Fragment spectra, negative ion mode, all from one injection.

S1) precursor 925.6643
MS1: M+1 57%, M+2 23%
- major: 68.9949 [CH2NaO2-] 112.9860 [C2H2NaO4-]
- moderate: 78.9588 [O3P-] 125.0012 925.6640 [C49H95N2NaO10P- (precursor)]
- minor: 96.9701 [H2O4P-] 726.5830 797.6576 [C46H90N2O6P-]
-> Ion formula probably C49H95N2NaO10P-. Another ion of the same compound would help confirm this. Confidence 0.84. Elutes at 9.2 min. Energy setting: 28.

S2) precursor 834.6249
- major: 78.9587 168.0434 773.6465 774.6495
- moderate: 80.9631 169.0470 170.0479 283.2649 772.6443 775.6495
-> Ion formula probably C45H89NO10P-. The spectrum may be mixed. Elutes at 9.2 min. Energy setting: 28.

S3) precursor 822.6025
- major: 78.9587 [O3P-] 168.0433 [C4H11NO4P-] 303.2336 [C20H31O2-] 339.3270 [C22H43O2-] 772.6439 822.6077 [C47H85NO8P- (precursor)]
- moderate: 169.0462 300.9717 771.6393 773.6471
- minor: 259.2425 [C19H31-]
-> Composition C47H85NO8P-; not identified further. Likely class: Glycerophospholipids. Confidence 0.96. The spectrum may be mixed. Elutes at 9.2 min. Energy setting: 28.

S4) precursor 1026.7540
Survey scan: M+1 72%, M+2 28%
- major: 255.2334 [C16H31O2-] 1026.7551 [C61H105NO9P- (precursor)]
- moderate: 78.9587 [O3P-] 152.9961 [C3H6O5P-] 281.2493 [C18H33O2-] 283.2397 327.2338 [C22H31O2-]
- minor: 114.0835 229.1966 [C17H25-] 256.2361 328.2362 404.2592 460.2834 [C23H43NO6P-] 716.5247
-> Likely formula C61H106NO9P ([M-H]-, ion C61H105NO9P-). Likely class: Glycerophospholipids. Confidence 0.84. Elutes at 9.2 min. Energy setting: 28.
Ranked candidates for C61H106NO9P [M-H]-: CCC=CCC=CCC=CCC=CCC=CCC=CCCC(=O)OC(COC(=O)CCCCCCCCCCCCCCC)COP(=O)(O)OCCNC(=O)CCCCCCCCCC=CCCCCCC 30%; CCC=CCC=CCC=CCC=CCC=CCC=CCCC(=O)OCC(COP(=O)(O)OCCNC(=O)CCCCCCCCCC=CCCCCCC)OC(=O)CCCCCCCCCCCCCCC 8%; CCC=CCC=CCC=CCC=CCC=CCC=CCCC(=O)OCC(COP(=O)(O)OCCNC(=O)CCCCCCCCCCCCCCC)OC(=O)CCCCCCCC=CCCCCCCCC 6%; CCC=CCC=CCC=CCC=CCC=CCC=CCCC(=O)OC(COC(=O)CCCCCCCC=CCCCCCCCC)COP(=O)(O)OCCNC(=O)CCCCCCCCCCCCCCC 6%; other 50%

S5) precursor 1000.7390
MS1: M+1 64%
- major: 255.2333 [C16H31O2-] 1000.7386 [C59H103NO9P- (precursor)]
- moderate: 78.9587 [O3P-] 283.2425 [C21H31-] 327.2336 [C22H31O2-]
- minor: 152.9962 [C3H6O5P-] 229.1961 [C17H25-] 256.2364 378.2418 [C18H37NO5P-] 434.2693 690.5070 [C37H73NO8P-]
-> [M-H]- of C59H104NO9P; a weak lead is CCC=CCC=CCC=CCC=CCC=CCC=CCCC(=O)OC(COC(=O)CCCCCCCCCCCCCCC)COP(=O)(O)OCCNC(=O)CCCCCCCCCCCCCCC or something close to it. Likely class: Glycerophospholipids. Confidence 0.55. Elutes at 9.2 min. Energy setting: 28.
Ranked candidates for C59H104NO9P [M-H]-: CCC=CCC=CCC=CCC=CCC=CCC=CCCC(=O)OC(COC(=O)CCCCCCCCCCCCCCC)COP(=O)(O)OCCNC(=O)CCCCCCCCCCCCCCC 55%; CCC=CCC=CCC=CCC=CCC=CCC=CCCC(=O)OCC(COP(=O)(O)OCCNC(=O)CCCCCCCCCCCCCCC)OC(=O)CCCCCCCCCCCCCCC 17%; other 28%

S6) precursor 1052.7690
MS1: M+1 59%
- major: 1052.7706 [C63H107NO9P- (precursor)]
- moderate: 78.9587 [O3P-] 281.2491 [C18H33O2-] 283.2395 283.2649 [C18H35O2-] 327.2336 [C22H31O2-]
- minor: 96.9697 [H2O4P-] 116.9740 [C3H2O3P-] 152.9960 [C3H6O5P-] 217.2299 229.1968 [C17H25-] 255.2346 279.2339 [C18H31O2-] 282.2521 328.2372 404.2583 724.5286 [C41H75NO7P-] 742.5394
-> Ion formula probably C63H107NO9P-. Confidence 0.55. Elutes at 9.2 min. Energy setting: 28.
Ranked candidates for C63H108NO9P [M-H]-: CCC=CCC=CCC=CCC=CCC=CCC=CCCC(=O)OC(COC(=O)CCCCCCCCCCCCCCCCC)COP(=O)(O)OCCNC(=O)CCCCCCCC=CCC=CCCCCC 30%; CCC=CCC=CCC=CCC=CCC=CCC=CCCC(=O)OCC(COP(=O)(O)OCCNC(=O)CCCCCCCC=CCC=CCCCCC)OC(=O)CCCCCCCCCCCCCCCCC 16%; other 54%

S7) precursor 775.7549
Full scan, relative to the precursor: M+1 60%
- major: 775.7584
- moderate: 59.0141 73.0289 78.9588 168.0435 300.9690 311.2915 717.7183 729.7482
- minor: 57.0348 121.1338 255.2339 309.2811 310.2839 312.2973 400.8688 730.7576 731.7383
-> Ion formula probably C51H99O4-. A better scan would help confirm this. Elutes at 9.2 min. Energy setting: 28.

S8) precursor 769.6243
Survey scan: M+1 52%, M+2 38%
- major: 78.9587 [O3P-] 140.0121 [C2H7NO4P-] 769.6241 [C44H86N2O6P- (precursor)]
- moderate: 279.2334 [C18H31O2-]
- minor: 300.9496
-> Likely the lipid PE-Cer 42:2;O2 (C44H87N2O6P, [M-H]-). Confidence 0.84. Elutes at 9.3 min. Energy setting: 28.

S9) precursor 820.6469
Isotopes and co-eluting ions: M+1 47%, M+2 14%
- major: 255.2333 [C16H31O2-] 760.6234 [C43H87NO7P- (loss of C2H4O2)]
- moderate: 256.2366 283.2647 [C18H35O2-] 311.2960 [C20H39O2-] 522.3895 761.6302
- minor: 78.9586 [O3P-] 300.9784
-> Tentatively the lipid PC O-36:0 (C44H90NO7P, [M+HCOO]-). Confidence 0.62. Elutes at 9.3 min. Energy setting: 28.

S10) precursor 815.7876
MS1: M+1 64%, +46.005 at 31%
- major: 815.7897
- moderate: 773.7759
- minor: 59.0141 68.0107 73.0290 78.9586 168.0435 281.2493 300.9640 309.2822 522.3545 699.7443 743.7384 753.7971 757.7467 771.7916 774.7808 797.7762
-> Ion formula probably C54H103O4-. A better scan would help confirm this. Elutes at 9.3 min. Energy setting: 28.

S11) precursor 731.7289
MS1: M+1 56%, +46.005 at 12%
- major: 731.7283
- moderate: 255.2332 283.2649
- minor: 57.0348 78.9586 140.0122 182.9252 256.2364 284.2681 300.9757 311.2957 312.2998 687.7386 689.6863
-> Ranked ion formulas (unconfirmed): C49H95O3-, score 0.74. Top candidate: [M-H]- of C49H96O3. If C49H95O3-: fragment formulas: 687.7386 C48H95O-, 311.2957 C20H39O2-, 283.2649 C18H35O2-, 255.2332 C16H31O2-, 57.0348 C3H5O-. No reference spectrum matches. Elutes at 9.3 min. Energy setting: 28.

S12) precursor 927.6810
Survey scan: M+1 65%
- major: 112.9860 [C2H2NaO4-]
- moderate: 68.9949 78.9587 [O3P-] 125.0012 799.6750 927.6793 [C49H97N2NaO10P- (precursor)]
- minor: 516.3848 [C28H55NO5P-]
-> Ion formula probably C49H97N2NaO10P-. Another ion of the same compound would help confirm this. Confidence 0.63. Elutes at 9.4 min. Energy setting: 28.

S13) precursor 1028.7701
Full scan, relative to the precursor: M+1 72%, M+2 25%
- major: 283.2684 1028.7699 [C61H107NO9P- (precursor)]
- moderate: 78.9587 [O3P-] 255.2332 [C16H31O2-] 327.2336 [C22H31O2-]
- minor: 152.9961 [C3H6O5P-] 229.1961 [C17H25-] 283.2359 284.2719 303.2338 [C20H31O2-] 328.2362 378.2422 [C18H37NO5P-] 434.2669 [C21H41NO6P-] 718.5376 [C39H77NO8P-]
-> Composition C61H107NO9P-; not identified further. Likely class: Glycerophospholipids. Confidence 0.90. Elutes at 9.4 min. Energy setting: 28.

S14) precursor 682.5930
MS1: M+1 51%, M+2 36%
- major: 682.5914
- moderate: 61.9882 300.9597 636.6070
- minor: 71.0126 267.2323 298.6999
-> Reads as inorganic or metal-containing ion. A better scan would help confirm this. Confidence 0.78. Elutes at 9.4 min. Energy setting: 28.

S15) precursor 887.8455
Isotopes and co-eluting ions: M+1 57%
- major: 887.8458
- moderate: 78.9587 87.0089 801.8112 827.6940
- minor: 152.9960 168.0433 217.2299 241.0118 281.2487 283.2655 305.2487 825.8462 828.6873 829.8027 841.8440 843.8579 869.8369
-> Precursor loses H2O to 869.8369, CO2 to 843.8579. By mass alone: 87.0089 C3H3O3-. No confident formula. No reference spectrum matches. Elutes at 9.4 min. Energy setting: 28.

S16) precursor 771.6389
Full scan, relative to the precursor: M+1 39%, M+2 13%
- major: 78.9587 [O3P-] 140.0121 [C2H7NO4P-] 771.6385 [C44H88N2O6P- (precursor)]
-> Likely formula C44H89N2O6P ([M-H]-, ion C44H88N2O6P-). Likely class: Organic phosphoric acids and derivatives. Confidence 0.89. Elutes at 9.4 min. Energy setting: 28.

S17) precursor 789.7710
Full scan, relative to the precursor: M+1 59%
- major: 789.7719 [C52H101O4- (precursor)]
- moderate: 771.7602 [C52H99O3- (loss of H2O)]
- minor: 59.0142 [C2H3O2-] 78.9585 87.8646 281.2482 [C18H33O2-] 283.2674 300.9823 327.2339 727.7702 [C51H99O- (loss of CH2O3)] 729.7139 [C49H93O3- (loss of C3H8O)] 772.7664
-> Likely formula C52H102O4 ([M-H]-, ion C52H101O4-). Likely class: Fatty Acyls. Confidence 0.83. Elutes at 9.4 min. Energy setting: 28.
Ranked candidates for C52H102O4 [M-H]-: dopentacontanedioic acid, O=C(O)CCCCCCCCCCCCCCCCCCCCCCCCCCCCCCCCCCCCCCCCCCCCCCCCCCC(=O)O 13%; 2,2-bis(20-methylhenicosyl)octanedioic acid, CC(C)CCCCCCCCCCCCCCCCCCCC(CCCCCCCCCCCCCCCCCCCC(C)C)(CCCCCC(=O)O)C(=O)O 6%; other 81%

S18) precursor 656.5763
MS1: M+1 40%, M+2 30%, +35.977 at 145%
- major: 656.5767 [C40H79ClNO3- (precursor)]
- moderate: 310.3110 [C20H40NO-]
- minor: 160.9776 200.9091 217.2180 [C13H29O2-]
-> Ion formula probably C40H79ClNO3-. Likely class: Sphingolipids. Another ion of the same compound would help confirm this. Confidence 0.88. Elutes at 9.4 min. Energy setting: 28.

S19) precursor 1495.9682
- major: 152.9961 [C3H6O5P-] 279.2334 [C18H31O2-]
- moderate: 280.2366 415.2263 [C21H36O6P-]
- minor: 433.2365 [C21H38O7P-]
-> Likely formula C85H142O17P2 ([M-H]-, ion C85H141O17P2-). Likely class: Glycerophospholipids. Confidence 0.74. Elutes at 9.4 min. Energy setting: 28.

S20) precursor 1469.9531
- major: 152.9961 [C3H6O5P-] 253.2176 [C16H29O2-] 279.2334 [C18H31O2-]
- moderate: 254.2211 280.2367 415.2263 [C21H36O6P-]
- minor: 433.2365 [C21H38O7P-]
-> Tentatively the lipid CL 74:11 (C83H140O17P2, [M-H]-). Confidence 0.56. Elutes at 9.5 min. Energy setting: 28.

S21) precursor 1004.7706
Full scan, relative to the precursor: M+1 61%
- major: 283.2647 [C18H35O2-] 303.2337 [C20H31O2-] 1004.7674 [C59H107NO9P- (precursor)]
- moderate: 78.9587 [O3P-] 152.9961 [C3H6O5P-] 259.2435 [C19H31-] 304.2375
- minor: 255.2329 [C16H31O2-] 284.2685 300.9687 378.2436
-> Likely formula C59H108NO9P ([M-H]-, ion C59H107NO9P-). Likely class: Glycerophospholipids. Confidence 0.98. Elutes at 9.5 min. Energy setting: 28.
Ranked candidates for C59H108NO9P [M-H]-: CCC=CCC=CCC=CCC=CCCCCCCC(=O)OC(COC(=O)CCCCCCCCCCCCCCCCC)COP(=O)(O)OCCNC(=O)CCCCCCCCCCCCCCC 30%; CCC=CCC=CCC=CCC=CCCCCCCC(=O)OCC(COP(=O)(O)OCCNC(=O)CCCCCCCCCCCCCCC)OC(=O)CCCCCCCCCCCCCCCCC 10%; other 60%

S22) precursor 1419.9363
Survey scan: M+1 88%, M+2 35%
- major: 152.9961 [C3H6O5P-] 253.2175 [C16H29O2-] 279.2333 [C18H31O2-] 1419.9355 [C79H137O17P2- (precursor)]
- moderate: 251.2019 [C16H27O2-] 277.2179 [C18H29O2-] 415.2263 [C21H36O6P-]
-> Likely formula C79H138O17P2 ([M-H]-, ion C79H137O17P2-). Likely class: Glycerophospholipids. Confidence 0.90. Elutes at 9.5 min. Energy setting: 28.

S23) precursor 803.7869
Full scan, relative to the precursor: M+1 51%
- major: 803.7892 [C53H103O4- (precursor)]
- moderate: 255.2338 [C16H31O2-] 279.2334 [C18H31O2-] 280.2365 281.2494 [C18H33O2-] 741.7853 [C52H101O- (loss of CH2O3)] 743.5413 744.5541 785.7778 [C53H101O3- (loss of H2O)]
- minor: 78.9587 168.0442 217.2232 256.2368 300.9497 717.7151 [C48H93O3- (loss of C5H10O)] 742.7996 757.7506 786.7883
-> Likely formula C53H104O4 ([M-H]-, ion C53H103O4-). Confidence 0.73. Elutes at 9.5 min. Energy setting: 28.
Ranked candidates for C53H104O4 [M-H]-: tripentacontanedioic acid, O=C(O)CCCCCCCCCCCCCCCCCCCCCCCCCCCCCCCCCCCCCCCCCCCCCCCCCCCC(=O)O 26%; 2,2-bis(20-methylhenicosyl)nonanedioic acid, CC(C)CCCCCCCCCCCCCCCCCCCC(CCCCCCCCCCCCCCCCCCCC(C)C)(CCCCCCC(=O)O)C(=O)O 14%; other 60%

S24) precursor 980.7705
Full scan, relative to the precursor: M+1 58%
- major: 279.2333 [C18H31O2-] 283.2647 [C18H35O2-] 980.7703 [C57H107NO9P- (precursor)]
- moderate: 78.9587 [O3P-] 255.2329 [C16H31O2-] 280.2365 281.2490 [C18H33O2-] 300.9720
- minor: 152.9954 [C3H6O5P-]
-> Likely formula C57H108NO9P ([M-H]-, ion C57H107NO9P-). Likely class: Glycerophospholipids. Confidence 0.81. Elutes at 9.5 min. Energy setting: 28.
Ranked candidates for C57H108NO9P [M-H]-: CCCCCC=CCC=CCCCCCCCC(=O)OCC(COP(=O)(O)OCCNC(=O)CCCCCCCCCCCCCCC)OC(=O)CCCCCCCCCCCCCCCCC 15%; other 85%

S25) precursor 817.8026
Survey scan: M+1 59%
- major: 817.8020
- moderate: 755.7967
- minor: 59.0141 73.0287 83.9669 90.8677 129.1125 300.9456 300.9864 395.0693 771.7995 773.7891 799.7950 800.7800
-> Ion formula probably C54H105O4-. Elutes at 9.5 min. Energy setting: 28.

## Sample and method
Source: Mus musculus
Instrument: Thermo Q Exactive HF hybrid Orbitrap
Study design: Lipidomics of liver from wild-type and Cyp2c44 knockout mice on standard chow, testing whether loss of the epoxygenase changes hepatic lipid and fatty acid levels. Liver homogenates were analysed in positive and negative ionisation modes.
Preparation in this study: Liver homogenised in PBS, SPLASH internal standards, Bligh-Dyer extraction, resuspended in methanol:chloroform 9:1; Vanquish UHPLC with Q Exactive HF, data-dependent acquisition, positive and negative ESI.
Medium: standard chow diet
Material: liver
Dataset: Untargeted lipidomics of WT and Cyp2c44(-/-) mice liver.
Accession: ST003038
